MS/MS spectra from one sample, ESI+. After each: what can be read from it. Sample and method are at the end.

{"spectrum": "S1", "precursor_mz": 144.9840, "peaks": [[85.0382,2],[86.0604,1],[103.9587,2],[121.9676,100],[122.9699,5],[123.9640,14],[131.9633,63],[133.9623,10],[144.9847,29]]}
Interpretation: Best ion formula, uncertain: C5H2N2NaS+. A better scan would help confirm this. Some main peaks are unassigned, so the spectrum may be mixed. Retention time: 10.0 min.

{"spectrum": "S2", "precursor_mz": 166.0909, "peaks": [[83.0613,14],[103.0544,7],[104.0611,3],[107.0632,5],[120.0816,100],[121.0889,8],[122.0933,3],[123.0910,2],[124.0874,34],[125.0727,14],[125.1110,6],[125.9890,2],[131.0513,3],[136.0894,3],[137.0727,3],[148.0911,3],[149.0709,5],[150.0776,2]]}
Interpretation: Best ion formula, uncertain: C6H16NO2S+. A better scan would help confirm this. Retention time: 9.9 min.

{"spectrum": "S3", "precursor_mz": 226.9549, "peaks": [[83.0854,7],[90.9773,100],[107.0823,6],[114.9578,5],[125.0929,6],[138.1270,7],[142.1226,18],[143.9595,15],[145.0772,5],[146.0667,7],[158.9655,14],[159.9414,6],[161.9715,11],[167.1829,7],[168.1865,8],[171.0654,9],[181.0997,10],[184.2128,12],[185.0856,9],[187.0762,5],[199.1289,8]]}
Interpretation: Likely inorganic or metal-containing ion. A better scan would help confirm this. Retention time: 9.9 min.

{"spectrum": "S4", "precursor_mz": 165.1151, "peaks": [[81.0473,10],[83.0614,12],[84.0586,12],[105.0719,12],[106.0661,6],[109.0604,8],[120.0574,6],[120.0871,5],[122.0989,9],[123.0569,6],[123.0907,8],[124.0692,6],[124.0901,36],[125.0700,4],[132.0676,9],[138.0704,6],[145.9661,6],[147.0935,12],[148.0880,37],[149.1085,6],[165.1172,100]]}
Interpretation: Losses from the precursor: NH3 to 148.0880, C2H7N to 120.0574. Fragments with one fitting formula: 83.0614 C4H7N2+. Retention time: 10.0 min.

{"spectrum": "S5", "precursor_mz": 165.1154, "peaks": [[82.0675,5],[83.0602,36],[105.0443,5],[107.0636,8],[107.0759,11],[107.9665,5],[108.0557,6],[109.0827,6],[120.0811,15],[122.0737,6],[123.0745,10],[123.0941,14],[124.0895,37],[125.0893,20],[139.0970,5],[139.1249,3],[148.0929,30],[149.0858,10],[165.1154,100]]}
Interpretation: The ion at 83.0602 would be the monomer if this is a proton-bound dimer. Fragments with one fitting formula: 120.0811 C8H10N+. Often a marker: 120.0811 (phenylalanine immonium); isomers are possible. Retention time: 10.0 min.

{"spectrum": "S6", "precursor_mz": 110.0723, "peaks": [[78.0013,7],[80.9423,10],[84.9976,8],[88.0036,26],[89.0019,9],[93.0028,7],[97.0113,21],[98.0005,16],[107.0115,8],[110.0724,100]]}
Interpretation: Ion C5H8N3+, likely [M+H]+ of C5H7N3; structure open. Retention time: 9.7 min.

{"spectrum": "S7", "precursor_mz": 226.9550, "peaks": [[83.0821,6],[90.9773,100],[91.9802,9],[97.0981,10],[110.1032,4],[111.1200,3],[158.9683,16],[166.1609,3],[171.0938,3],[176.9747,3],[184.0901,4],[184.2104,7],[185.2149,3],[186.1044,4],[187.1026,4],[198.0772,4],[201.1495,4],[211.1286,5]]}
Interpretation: Likely inorganic or metal-containing ion. A better scan would help confirm this. Retention time: 10.0 min.

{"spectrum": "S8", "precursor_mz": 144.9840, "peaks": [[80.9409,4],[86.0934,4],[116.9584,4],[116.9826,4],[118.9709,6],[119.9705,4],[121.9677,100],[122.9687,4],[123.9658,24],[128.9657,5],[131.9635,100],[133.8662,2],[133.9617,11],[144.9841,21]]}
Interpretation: Best ion formula, uncertain: C5H2N2NaS+. A better scan would help confirm this. Some main peaks are unassigned, so the spectrum may be mixed. Retention time: 9.7 min.

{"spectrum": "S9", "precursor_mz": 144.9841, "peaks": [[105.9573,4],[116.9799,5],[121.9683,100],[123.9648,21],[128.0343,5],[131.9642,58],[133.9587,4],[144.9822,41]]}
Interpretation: Best ion formula, uncertain: C5H2N2NaS+. A better scan would help confirm this. Some main peaks are unassigned, so the spectrum may be mixed. Retention time: 9.7 min.

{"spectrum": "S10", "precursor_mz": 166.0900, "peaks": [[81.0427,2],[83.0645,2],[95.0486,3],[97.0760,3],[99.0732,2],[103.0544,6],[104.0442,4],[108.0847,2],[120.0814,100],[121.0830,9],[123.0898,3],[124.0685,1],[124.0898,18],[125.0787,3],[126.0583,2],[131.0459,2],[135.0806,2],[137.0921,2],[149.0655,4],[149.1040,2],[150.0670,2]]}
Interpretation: Best ion formula, uncertain: C6H16NO2S+. A better scan would help confirm this. Retention time: 9.8 min.

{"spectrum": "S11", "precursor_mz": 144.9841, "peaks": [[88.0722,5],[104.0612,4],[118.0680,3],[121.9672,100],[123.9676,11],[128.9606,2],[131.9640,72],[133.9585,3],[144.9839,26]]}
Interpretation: Likely chromium adduct ion: CrC2H7NO3+. Retention time: 9.7 min.

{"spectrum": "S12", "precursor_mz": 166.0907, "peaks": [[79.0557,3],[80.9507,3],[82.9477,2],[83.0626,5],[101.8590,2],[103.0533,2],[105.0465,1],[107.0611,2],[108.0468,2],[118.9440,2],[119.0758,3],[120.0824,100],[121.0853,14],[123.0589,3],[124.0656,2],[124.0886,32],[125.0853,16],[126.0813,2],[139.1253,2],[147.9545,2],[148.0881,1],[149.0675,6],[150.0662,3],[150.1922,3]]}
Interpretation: Best ion formula, uncertain: C6H16NO2S+. A better scan would help confirm this. Retention time: 9.9 min.

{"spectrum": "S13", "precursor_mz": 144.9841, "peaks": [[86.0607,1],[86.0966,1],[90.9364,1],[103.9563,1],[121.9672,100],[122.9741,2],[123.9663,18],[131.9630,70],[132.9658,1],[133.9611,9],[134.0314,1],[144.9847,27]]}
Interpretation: Best ion formula, uncertain: C5H2N2NaS+. A better scan would help confirm this. Some main peaks are unassigned, so the spectrum may be mixed. Retention time: 10.0 min.

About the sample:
Species named by the depositors: Homo sapiens
MS platform: maXis
Setting: anaerobic
Strain: Catabacter hongkongensis AB8 9
Medium: tryptic soy broth
Extract: SPE, 100% methanol elution
Material: culture supernatant
Method: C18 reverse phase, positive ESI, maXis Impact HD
Title: HMP cultures full set
Keywords: bacteria, cultures, gut
Repository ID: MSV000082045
